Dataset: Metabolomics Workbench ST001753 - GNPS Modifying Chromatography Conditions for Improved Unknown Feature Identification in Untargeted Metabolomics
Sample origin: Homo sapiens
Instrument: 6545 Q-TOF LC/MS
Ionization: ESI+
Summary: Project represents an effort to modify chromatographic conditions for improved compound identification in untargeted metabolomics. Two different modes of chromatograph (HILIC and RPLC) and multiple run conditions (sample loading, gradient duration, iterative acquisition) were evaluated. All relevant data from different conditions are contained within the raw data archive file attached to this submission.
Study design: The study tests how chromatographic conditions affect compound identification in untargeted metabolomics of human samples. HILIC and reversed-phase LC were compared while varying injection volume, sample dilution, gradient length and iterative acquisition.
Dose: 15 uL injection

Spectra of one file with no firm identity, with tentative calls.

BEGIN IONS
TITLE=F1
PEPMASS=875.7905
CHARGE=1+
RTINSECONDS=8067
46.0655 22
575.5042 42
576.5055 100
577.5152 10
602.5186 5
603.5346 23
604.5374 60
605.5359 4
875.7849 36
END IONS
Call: Ion formula C55H104NO6+; adduct and structure open. The selected precursor is its M+1 isotope peak.

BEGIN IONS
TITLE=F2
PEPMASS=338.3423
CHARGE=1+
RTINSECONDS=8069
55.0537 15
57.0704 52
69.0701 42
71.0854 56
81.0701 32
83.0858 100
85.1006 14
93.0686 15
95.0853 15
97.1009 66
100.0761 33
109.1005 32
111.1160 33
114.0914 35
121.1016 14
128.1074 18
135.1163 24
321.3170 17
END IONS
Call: A weak lead: FA 22:1 amide, C22H43NO, [M+H]+. Confidence 0.56.

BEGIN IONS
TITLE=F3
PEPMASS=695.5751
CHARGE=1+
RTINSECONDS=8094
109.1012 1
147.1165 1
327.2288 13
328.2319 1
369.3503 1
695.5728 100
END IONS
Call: Likely the lipid CE 20:4 (C47H76O2, [M+Na]+). Confidence 0.79.

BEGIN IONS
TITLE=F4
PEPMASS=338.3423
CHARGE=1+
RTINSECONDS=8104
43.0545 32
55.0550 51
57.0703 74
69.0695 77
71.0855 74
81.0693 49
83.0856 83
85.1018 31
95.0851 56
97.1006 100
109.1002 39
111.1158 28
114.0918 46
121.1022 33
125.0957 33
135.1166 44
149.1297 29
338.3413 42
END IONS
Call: A weak lead: FA 22:1 amide, C22H43NO, [M+H]+. Confidence 0.56.

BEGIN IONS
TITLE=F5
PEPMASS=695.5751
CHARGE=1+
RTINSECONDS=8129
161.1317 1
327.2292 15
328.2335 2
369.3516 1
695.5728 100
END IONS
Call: Likely the lipid CE 20:4 (C47H76O2, [M+Na]+). Confidence 0.78.

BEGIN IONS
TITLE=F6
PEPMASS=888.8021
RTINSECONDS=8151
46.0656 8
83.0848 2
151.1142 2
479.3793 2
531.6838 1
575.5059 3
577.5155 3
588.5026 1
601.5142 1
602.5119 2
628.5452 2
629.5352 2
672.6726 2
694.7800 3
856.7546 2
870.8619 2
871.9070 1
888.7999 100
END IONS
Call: Tentative composition C56H106NO6+.

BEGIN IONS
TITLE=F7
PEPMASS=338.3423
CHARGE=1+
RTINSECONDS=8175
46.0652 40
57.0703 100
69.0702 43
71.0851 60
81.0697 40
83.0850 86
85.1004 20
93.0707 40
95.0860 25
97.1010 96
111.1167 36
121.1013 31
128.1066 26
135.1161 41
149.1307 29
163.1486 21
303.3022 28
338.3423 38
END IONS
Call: C22H44NO+; most likely C22H43NO as [M+H]+. No structure assigned. Class: Fatty Acyls. Confidence 0.91.

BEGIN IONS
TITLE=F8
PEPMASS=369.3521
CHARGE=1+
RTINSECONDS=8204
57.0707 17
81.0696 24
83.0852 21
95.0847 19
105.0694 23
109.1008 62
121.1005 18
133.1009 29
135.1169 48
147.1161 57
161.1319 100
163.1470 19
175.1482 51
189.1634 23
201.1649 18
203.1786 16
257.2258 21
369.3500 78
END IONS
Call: Tentatively Cholesterol, CC(C)CCCC(C)C1CCC2C3CC=C4CC(O)CCC4(C)C3CCC12C (C27H46O, [M+H-H2O]+). Class: Steroids and steroid derivatives. Confidence 0.58.
Ranked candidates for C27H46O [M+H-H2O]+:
Cholesterol, CC(C)CCCC(C)C1CCC2C3CC=C4CC(O)CCC4(C)C3CCC12C, p=58%
none of these, p=42%

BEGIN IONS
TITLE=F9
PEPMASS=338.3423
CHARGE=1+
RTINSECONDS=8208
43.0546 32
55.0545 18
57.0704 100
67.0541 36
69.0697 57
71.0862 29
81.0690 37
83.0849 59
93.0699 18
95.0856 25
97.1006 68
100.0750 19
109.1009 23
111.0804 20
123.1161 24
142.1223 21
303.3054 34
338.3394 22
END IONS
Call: A weak lead: FA 22:1 amide, C22H43NO, [M+H]+. This scan alone may not settle the call. Confidence 0.54.

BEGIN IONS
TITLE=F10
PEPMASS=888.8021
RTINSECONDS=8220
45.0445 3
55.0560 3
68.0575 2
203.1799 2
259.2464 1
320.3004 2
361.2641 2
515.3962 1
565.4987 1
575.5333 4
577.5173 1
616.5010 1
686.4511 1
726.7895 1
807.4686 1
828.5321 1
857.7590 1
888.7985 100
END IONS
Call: Precursor loses CH5N to 857.7590. Tentative composition C56H106NO6+. This scan alone may not settle the call.

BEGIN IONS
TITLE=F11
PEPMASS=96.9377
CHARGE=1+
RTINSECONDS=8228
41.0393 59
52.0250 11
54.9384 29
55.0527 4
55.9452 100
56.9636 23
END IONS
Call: Reads as inorganic or metal-containing ion. Confidence 0.80.

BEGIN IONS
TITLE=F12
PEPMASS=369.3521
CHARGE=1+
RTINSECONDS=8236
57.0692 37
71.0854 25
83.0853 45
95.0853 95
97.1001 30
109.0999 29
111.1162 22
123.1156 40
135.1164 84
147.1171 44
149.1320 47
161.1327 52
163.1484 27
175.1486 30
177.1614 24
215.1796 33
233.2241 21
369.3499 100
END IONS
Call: Tentatively 5-beta-cholestan-3-beta,6-beta-diol, CC(C)CCCC(C)C1CCC2C3CC(O)C4CC(O)CCC4(C)C3CCC12C or a related isomer (C27H48O2, [M+H-2H2O]+). Confidence 0.65.

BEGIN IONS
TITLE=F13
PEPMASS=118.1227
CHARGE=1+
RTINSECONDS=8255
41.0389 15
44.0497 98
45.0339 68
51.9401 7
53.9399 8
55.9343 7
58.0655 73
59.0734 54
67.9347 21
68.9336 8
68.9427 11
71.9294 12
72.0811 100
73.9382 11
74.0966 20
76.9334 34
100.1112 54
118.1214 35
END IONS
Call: Precursor loses H2O to 100.1112, C2H6O to 72.0811. Likely N,N-Diethylethanolamine, CCN(CC)CCO (C6H15NO, [M+H]+). Class: Organonitrogen compounds. Confidence 0.77.
Ranked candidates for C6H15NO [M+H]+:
N,N-Diethylethanolamine, CCN(CC)CCO, p=77%
none of these, p=23%

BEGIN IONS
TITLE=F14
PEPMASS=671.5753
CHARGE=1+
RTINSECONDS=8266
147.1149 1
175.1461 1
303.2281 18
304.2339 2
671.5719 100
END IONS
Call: A weak lead: CE 18:2, C45H76O2, [M+Na]+. Confidence 0.55.

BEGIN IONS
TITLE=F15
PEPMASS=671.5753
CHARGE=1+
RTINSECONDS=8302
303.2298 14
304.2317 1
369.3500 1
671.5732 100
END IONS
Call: A weak lead: CE 18:2, C45H76O2, [M+Na]+. Confidence 0.55.
